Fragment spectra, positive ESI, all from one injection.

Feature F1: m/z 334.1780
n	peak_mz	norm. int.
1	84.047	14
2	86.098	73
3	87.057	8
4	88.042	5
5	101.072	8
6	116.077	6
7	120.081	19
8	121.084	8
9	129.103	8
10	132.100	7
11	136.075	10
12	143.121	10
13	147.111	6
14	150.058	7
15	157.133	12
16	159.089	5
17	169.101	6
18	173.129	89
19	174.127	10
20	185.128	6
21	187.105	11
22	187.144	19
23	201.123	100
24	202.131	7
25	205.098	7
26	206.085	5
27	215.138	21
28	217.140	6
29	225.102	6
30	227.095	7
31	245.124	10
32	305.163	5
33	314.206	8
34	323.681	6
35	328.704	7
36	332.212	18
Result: Small ions: 173.129 C8H17N2O2+, 169.101 C13H13+, 129.103 C6H13N2O+, 120.081 C8H10N+. Often a marker: 120.081 (phenylalanine immonium); isomers are possible. No formula scored well. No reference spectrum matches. tR 143 s.

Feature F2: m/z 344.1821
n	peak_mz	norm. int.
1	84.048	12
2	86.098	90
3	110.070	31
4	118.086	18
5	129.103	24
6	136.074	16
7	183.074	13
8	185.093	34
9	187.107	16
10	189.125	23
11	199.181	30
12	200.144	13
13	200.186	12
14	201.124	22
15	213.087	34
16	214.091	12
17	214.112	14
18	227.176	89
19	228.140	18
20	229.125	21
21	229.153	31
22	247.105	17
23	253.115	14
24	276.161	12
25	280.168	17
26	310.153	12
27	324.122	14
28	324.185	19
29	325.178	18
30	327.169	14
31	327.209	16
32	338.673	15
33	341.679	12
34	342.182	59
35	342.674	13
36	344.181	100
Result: Tentative composition C15H26N3O6+. A better scan would help confirm this. tR 136 s.

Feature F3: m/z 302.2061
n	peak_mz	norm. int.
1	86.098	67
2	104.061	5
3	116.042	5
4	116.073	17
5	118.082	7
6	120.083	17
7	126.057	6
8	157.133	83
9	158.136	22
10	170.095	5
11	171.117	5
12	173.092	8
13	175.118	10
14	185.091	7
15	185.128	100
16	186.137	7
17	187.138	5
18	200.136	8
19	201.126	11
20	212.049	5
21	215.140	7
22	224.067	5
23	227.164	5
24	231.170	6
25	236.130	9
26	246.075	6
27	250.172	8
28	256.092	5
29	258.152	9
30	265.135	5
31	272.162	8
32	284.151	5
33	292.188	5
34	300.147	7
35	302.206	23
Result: Composition C14H28N3O4+; not identified further. A better scan would help confirm this. tR 141 s.

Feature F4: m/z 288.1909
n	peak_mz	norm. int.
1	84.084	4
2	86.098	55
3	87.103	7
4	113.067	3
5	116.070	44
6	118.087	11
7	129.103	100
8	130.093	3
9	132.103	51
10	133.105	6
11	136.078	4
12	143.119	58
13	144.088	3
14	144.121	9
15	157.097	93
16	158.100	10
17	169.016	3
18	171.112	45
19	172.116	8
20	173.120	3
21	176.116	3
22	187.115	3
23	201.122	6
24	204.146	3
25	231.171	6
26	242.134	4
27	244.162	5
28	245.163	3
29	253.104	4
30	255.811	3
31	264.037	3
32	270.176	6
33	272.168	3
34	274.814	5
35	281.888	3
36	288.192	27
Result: Ion C13H26N3O4+, likely [M+H]+ of C13H25N3O4; structure open. A better scan would help confirm this. Confidence 0.74. tR 142 s.
Structure candidates for C13H25N3O4 [M+H]+, most likely first: Ile-Gly-Val, CCC(C)C(N)C(=O)NCC(=O)NC(C(=O)O)C(C)C (10%) | Gly-Ile-Val, CCC(C)C(NC(=O)CN)C(=O)NC(C(=O)O)C(C)C (6%) | Gly-Leu-Val, CC(C)CC(NC(=O)CN)C(=O)NC(C(=O)O)C(C)C (4%) | Leu-Gly-Val, CC(C)CC(N)C(=O)NCC(=O)NC(C(=O)O)C(C)C (4%) | none of these (76%)
Assigned peaks: m/z 116.070 C5H10NO2+ | m/z 118.087 C5H12NO2+ | m/z 129.103 C6H13N2O+ | m/z 132.103 C6H14NO2+ | m/z 143.119 C7H15N2O+ | m/z 231.171 C11H23N2O3+ | m/z 288.192 precursor

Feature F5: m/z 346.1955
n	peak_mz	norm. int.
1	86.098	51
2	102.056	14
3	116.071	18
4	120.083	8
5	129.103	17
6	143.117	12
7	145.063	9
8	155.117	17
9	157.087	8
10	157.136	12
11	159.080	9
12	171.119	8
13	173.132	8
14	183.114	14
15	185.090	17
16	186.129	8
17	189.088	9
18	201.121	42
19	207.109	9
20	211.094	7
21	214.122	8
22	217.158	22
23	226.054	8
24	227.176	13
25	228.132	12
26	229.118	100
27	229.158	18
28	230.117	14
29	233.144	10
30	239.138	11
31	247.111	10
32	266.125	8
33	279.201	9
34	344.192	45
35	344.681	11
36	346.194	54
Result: Precursor loses C8H13NO5 to 143.117. Small ions: 129.103 C6H13N2O+, 116.071 C5H10NO2+, 102.056 C4H8NO2+. No formula scored well. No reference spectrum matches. tR 131 s.

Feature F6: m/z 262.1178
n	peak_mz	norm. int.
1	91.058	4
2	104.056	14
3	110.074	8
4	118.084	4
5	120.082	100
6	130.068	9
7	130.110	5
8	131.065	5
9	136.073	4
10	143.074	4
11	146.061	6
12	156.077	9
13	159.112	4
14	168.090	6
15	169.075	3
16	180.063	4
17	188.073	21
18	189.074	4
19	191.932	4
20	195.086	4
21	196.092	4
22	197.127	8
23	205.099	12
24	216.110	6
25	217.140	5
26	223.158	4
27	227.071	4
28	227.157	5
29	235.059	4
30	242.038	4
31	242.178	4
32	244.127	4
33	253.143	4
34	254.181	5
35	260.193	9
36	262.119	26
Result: Tentative composition C13H16N3O3+. Some main peaks are unassigned, so the spectrum may be mixed. tR 135 s.

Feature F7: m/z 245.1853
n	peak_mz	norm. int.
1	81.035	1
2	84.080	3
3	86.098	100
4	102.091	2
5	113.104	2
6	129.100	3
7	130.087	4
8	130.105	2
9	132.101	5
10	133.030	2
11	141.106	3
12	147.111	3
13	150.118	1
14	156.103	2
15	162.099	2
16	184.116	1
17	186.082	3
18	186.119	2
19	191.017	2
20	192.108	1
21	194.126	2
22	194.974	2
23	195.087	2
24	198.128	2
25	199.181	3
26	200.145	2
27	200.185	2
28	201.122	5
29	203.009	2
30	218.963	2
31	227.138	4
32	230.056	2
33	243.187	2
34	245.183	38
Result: Composition C12H25N2O3+; not identified further. A better scan would help confirm this. Some main peaks are unassigned, so the spectrum may be mixed. tR 134 s.

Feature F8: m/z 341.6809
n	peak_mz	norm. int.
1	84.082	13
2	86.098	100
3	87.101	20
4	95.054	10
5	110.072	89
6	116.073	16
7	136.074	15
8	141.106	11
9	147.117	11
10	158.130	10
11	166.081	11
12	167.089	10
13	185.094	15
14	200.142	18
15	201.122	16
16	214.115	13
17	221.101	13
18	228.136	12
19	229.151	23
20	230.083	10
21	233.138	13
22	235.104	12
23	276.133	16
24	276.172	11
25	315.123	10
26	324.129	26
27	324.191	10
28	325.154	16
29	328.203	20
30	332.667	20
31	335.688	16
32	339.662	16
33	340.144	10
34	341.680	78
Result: Small ions: 110.072 C5H8N3+. Often a marker: 110.072 (histidine immonium); isomers are possible. No formula scored well. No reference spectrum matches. tR 136 s.

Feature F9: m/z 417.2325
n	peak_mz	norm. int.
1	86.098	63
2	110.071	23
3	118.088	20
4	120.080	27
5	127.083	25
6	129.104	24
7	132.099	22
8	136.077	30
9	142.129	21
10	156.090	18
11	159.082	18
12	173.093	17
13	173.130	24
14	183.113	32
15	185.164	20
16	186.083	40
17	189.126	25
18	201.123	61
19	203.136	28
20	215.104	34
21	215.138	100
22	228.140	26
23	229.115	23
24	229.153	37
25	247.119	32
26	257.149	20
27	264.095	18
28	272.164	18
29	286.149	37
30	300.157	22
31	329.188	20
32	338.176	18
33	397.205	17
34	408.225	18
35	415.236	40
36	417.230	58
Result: Small ions: 110.071 C5H8N3+. Often a marker: 110.071 (histidine immonium); isomers are possible. No formula scored well. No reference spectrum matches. tR 141 s.

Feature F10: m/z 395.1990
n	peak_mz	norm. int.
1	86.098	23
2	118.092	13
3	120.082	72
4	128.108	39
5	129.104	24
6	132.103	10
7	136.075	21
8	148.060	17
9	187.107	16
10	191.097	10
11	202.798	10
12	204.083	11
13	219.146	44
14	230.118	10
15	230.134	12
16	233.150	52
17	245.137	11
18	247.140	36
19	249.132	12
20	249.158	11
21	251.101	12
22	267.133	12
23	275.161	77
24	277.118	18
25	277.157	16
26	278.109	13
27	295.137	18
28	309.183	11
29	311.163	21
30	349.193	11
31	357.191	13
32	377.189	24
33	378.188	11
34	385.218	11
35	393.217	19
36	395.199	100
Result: Precursor loses H2O to 377.189. Small ions: 132.103 C6H14NO2+, 128.108 C7H14NO+. No formula scored well. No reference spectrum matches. tR 133 s.

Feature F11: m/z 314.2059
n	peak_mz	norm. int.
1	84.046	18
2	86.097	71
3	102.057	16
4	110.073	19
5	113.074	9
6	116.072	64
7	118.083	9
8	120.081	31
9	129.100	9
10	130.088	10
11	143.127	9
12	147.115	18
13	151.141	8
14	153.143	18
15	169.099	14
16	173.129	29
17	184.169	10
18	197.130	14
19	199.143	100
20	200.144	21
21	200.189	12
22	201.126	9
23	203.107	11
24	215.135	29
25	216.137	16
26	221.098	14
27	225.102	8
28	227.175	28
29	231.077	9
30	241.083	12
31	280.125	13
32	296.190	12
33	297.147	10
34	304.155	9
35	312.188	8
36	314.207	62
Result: Tentative composition C15H28N3O4+. A better scan would help confirm this. tR 135 s.

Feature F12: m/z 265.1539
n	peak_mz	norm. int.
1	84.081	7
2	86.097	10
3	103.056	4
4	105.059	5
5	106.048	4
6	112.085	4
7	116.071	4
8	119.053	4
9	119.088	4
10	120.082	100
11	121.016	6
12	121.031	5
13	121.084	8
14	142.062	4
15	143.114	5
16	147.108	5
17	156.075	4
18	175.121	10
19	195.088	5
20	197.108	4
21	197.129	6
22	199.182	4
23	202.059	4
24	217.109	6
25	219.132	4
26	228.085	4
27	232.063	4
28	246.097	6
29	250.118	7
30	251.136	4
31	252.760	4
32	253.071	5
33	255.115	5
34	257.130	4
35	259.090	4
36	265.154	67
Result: Ion C14H21N2O3+, likely [M+H]+ of C14H20N2O3; structure open. Likely class: Carboxylic acids and derivatives. Confidence 0.87. tR 131 s.
Structure candidates for C14H20N2O3 [M+H]+, most likely first: Phenylalanylvaline, CC(C)C(NC(=O)C(N)Cc1ccccc1)C(=O)O (15%) | none of these (85%)
Assigned peaks: m/z 84.081 C5H10N+ | m/z 86.097 C5H12N+ | m/z 120.082 C8H10N+ | m/z 197.129 C10H17N2O2+ | m/z 265.154 precursor

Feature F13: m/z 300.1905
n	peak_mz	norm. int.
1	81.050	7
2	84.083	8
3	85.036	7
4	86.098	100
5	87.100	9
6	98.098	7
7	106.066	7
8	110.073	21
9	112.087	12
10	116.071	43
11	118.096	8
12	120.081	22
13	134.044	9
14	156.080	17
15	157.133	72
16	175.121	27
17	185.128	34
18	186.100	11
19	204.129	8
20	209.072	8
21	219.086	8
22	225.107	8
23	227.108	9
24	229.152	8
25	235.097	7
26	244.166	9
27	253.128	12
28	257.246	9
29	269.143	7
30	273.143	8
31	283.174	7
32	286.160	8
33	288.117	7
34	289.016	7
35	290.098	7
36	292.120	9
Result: Ion C14H26N3O4+, likely [M+H]+ of C14H25N3O4; structure open. A better scan would help confirm this. Confidence 0.75. tR 140 s.
Structure candidates for C14H25N3O4 [M+H]+, most likely first: Leu-Ala-Pro, CC(C)CC(N)C(=O)NC(C)C(=O)N1CCCC1C(=O)O (12%) | Ala-Ile-Pro, CCC(C)C(NC(=O)C(C)N)C(=O)N1CCCC1C(=O)O (5%) | Ile-Ala-Pro, CCC(C)C(N)C(=O)NC(C)C(=O)N1CCCC1C(=O)O (5%) | Ala-Leu-Pro, CC(C)CC(NC(=O)C(C)N)C(=O)N1CCCC1C(=O)O (3%) | none of these (75%)
Assigned peaks: m/z 106.066 C7H8N+ | m/z 112.087 C5H10N3+ | m/z 116.071 C5H10NO2+ | m/z 120.081 C8H10N+ | m/z 157.133 C8H17N2O+ | m/z 185.128 C9H17N2O2+ | m/z 244.166 C11H22N3O3+

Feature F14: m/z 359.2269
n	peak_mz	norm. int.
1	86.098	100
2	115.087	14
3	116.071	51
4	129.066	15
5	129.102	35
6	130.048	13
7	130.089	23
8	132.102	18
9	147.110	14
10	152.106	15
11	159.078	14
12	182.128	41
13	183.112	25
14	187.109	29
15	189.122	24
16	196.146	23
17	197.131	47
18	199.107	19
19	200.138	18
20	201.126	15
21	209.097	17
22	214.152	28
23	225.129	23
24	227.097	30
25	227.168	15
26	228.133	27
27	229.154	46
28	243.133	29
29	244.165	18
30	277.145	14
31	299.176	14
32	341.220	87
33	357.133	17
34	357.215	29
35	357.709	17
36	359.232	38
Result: Composition C16H31N4O5+; not identified further. A better scan would help confirm this. tR 138 s.

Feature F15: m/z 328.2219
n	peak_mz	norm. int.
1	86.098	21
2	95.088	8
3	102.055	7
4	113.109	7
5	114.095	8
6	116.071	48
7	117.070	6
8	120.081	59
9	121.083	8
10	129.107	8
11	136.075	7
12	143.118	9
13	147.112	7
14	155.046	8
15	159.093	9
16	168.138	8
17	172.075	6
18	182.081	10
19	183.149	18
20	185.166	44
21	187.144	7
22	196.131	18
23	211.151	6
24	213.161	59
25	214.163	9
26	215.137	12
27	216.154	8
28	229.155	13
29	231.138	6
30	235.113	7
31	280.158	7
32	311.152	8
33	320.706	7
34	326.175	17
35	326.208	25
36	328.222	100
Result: Small ions: 155.046 C6H7N2O3+, 143.118 C7H15N2O+, 120.081 C8H10N+, 117.070 C9H9+, 116.071 C5H10NO2+, 102.055 C4H8NO2+. Often a marker: 120.081 (phenylalanine immonium); isomers are possible. Tentative formulas, best first: C16H30N3O4+ (score 0.13, explains 51%). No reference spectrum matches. tR 141 s.

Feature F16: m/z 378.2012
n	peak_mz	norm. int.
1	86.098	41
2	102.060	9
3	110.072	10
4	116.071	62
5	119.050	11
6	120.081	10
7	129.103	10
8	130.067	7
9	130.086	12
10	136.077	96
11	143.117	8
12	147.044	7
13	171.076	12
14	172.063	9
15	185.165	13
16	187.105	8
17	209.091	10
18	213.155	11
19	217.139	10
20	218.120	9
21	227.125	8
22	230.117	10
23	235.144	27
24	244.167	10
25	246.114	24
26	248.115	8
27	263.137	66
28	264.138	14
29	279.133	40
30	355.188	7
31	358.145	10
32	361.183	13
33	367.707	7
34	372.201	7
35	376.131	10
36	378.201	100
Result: Tentative composition C19H28N3O5+. A better scan would help confirm this. Confidence 0.71. tR 133 s.
Structure candidates for C19H27N3O5 [M+H]+, most likely first: Val-Tyr-Pro, CC(C)C(N)C(=O)NC(Cc1ccc(O)cc1)C(=O)N1CCCC1C(=O)O (24%) | Tyr-Val-Pro, CC(C)C(NC(=O)C(N)Cc1ccc(O)cc1)C(=O)N1CCCC1C(=O)O (3%) | none of these (73%)
Assigned peaks: m/z 110.072 C5H8N3+ | m/z 116.071 C5H10NO2+ | m/z 119.050 C8H7O+ | m/z 120.081 C8H10N+ | m/z 129.103 C6H13N2O+ | m/z 130.086 C6H12NO2+ | m/z 136.077 C8H10NO+ | m/z 147.044 C9H7O2+ | m/z 185.165 C10H21N2O+ | m/z 235.144 C13H19N2O2+ | m/z 246.114 C14H16NO3+ | m/z 378.201 precursor

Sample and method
Sample origin: Mus musculus
Instrument: maXis
Preparation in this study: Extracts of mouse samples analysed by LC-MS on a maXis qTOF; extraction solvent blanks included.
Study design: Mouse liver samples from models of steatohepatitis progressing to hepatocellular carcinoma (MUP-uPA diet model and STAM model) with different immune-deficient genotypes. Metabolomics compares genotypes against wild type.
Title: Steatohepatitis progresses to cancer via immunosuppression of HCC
Keywords: HCC, NAFLD, NASH
